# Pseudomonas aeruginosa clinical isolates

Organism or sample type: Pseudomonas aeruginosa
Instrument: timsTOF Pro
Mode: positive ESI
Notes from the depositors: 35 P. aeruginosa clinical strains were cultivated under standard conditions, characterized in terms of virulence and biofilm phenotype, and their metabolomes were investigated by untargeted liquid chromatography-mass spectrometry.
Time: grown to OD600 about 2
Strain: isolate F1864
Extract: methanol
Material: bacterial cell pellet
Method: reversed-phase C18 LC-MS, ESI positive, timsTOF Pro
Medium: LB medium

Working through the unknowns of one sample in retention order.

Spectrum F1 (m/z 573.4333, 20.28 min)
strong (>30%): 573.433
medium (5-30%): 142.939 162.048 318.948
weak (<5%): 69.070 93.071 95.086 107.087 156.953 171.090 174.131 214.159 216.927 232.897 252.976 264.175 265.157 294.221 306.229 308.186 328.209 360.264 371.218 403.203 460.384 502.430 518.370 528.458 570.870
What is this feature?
Ion formula probably C30H62NaO8+. Another ion of the same compound would help confirm this.

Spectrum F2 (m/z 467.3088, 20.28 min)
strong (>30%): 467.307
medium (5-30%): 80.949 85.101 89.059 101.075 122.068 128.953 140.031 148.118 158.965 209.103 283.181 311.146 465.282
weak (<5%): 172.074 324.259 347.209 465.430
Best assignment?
Low-mass fragments fit 89.059 C4H9O2+, 85.101 C6H13+.

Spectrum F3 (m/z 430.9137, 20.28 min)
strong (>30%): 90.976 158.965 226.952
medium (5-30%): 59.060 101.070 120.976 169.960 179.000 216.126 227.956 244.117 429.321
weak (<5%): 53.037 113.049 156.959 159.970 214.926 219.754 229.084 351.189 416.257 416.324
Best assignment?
Likely salt cluster ion: C6H6O12Na7+.
